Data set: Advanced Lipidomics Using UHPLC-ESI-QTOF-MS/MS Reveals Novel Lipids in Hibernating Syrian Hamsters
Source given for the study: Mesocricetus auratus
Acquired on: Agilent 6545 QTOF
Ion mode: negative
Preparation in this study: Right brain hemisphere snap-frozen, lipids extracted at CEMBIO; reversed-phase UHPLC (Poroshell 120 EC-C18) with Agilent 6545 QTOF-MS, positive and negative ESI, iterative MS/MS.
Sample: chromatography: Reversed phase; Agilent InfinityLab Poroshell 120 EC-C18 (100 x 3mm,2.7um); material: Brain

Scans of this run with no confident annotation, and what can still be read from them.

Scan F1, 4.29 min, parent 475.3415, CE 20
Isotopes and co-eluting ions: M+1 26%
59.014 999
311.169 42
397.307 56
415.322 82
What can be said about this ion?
Ion formula probably C29H47O5-. Another ion of the same compound would help confirm this.
Peak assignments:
- 415.322 = C27H43O3-
- 59.014 = C2H3O2-

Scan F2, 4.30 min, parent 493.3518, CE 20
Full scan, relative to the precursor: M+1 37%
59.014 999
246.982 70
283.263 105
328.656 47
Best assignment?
Ion formula probably C29H49O6-. Another ion of the same compound would help confirm this.
Peak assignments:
- 283.263 = C18H35O2-
- 59.014 = C2H3O2-

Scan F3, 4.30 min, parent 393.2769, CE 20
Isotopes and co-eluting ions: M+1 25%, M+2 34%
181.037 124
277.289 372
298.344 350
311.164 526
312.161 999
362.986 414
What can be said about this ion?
Ion formula probably C21H42ClO4-. Much of the strong signal is not assigned to this ion.

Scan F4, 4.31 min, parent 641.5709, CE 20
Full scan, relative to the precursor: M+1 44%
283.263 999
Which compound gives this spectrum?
Ion formula probably C39H77O6-.
Peak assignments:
- 283.263 = C18H35O2-

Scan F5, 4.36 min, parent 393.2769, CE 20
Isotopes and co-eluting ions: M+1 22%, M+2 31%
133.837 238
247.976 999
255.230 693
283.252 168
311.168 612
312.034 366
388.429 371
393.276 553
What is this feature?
Ion formula probably C21H42ClO4-. Much of the strong signal is not assigned to this ion.

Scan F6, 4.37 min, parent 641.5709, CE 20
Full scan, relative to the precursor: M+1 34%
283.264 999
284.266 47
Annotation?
Ion formula probably C39H77O6-.
Peak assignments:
- 283.264 = C18H35O2-

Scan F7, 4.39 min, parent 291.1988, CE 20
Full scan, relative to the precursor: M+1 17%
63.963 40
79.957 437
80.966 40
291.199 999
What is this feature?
Ion C15H31O3S-, likely [M-H]- of C15H32O3S; structure open. Likely class: Organic sulfonic acids and derivatives. A better scan would help confirm this.
Peak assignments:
- 291.199 = C15H31O3S- precursor
- 80.966 = HO3S-
Candidates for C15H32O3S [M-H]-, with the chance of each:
- pentadecane-1-sulfonic acid, CCCCCCCCCCCCCCCS(=O)(=O)O (0.23)
- other (0.77)

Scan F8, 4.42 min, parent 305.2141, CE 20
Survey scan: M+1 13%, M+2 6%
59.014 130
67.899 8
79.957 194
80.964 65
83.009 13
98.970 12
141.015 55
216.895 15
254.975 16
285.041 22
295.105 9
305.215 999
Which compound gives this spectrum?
Small ions: 59.014 C2H3O2-. Ranked ion formulas (unconfirmed): C16H33O3S- 0.43. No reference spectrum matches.

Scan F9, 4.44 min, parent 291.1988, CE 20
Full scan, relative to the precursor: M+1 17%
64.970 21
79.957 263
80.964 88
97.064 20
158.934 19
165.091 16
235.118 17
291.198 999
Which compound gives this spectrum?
Ion C15H31O3S-, likely [M-H]- of C15H32O3S; structure open. Likely class: Organic sulfonic acids and derivatives. A better scan would help confirm this.
Peak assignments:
- 291.198 = C15H31O3S- precursor
- 80.964 = HO3S-
- 64.970 = HO2S-
Candidates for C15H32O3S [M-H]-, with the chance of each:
- pentadecane-1-sulfonic acid, CCCCCCCCCCCCCCCS(=O)(=O)O (0.23)
- other (0.77)

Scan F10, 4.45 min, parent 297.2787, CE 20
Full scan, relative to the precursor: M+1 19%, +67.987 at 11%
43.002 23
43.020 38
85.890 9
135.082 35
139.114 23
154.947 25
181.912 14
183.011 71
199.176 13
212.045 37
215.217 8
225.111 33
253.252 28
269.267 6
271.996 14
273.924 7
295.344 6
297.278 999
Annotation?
Ion formula probably C19H37O2-. A better scan would help confirm this.

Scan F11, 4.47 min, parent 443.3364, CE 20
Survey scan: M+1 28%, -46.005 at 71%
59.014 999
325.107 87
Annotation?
Ion formula probably C25H47O6-.
Peak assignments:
- 59.014 = C2H3O2-

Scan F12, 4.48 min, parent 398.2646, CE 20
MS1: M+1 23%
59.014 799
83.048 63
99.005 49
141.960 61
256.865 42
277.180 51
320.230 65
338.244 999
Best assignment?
Losses from the precursor: C2H4O2 to 338.244. Small ions: 59.014 C2H3O2-. Ranked ion formulas (unconfirmed): C20H36N3O5- 0.34. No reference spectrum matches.

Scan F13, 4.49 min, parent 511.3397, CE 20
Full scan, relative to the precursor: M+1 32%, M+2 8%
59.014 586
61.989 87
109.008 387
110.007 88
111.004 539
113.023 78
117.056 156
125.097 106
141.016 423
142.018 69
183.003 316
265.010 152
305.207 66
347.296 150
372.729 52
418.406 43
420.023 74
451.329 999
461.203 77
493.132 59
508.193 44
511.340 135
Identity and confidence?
Small ions: 117.056 C5H9O3-, 59.014 C2H3O2-. No formula scored well. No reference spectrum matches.

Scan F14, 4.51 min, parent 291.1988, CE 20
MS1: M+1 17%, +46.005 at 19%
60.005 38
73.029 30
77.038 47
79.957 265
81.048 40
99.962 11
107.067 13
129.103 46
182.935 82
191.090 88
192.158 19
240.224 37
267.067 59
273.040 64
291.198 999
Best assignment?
Ion formula C15H31O3S-; adduct and structure open. A better scan would help confirm this.

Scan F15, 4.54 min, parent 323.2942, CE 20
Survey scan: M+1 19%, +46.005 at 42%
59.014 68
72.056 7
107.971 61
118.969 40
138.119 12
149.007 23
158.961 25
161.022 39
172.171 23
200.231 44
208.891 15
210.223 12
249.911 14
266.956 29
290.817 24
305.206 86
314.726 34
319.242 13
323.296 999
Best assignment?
Small ions: 72.056 C2H6N3-, 59.014 C2H3O2-. No formula scored well. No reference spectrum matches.

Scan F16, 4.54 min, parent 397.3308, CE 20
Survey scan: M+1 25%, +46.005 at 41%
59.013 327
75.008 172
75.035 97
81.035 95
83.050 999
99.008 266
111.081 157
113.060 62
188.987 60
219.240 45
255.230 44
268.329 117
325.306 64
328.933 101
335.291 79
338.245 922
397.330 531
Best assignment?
Ion formula probably C24H45O4-. Likely class: Fatty Acyls.
Peak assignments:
- 397.330 = C24H45O4- precursor
- 113.060 = C6H9O2-
- 111.081 = C7H11O-
- 99.008 = C4H3O3-
- 83.050 = C5H7O-
- 75.008 = C2H3O3-
- 59.013 = C2H3O2-
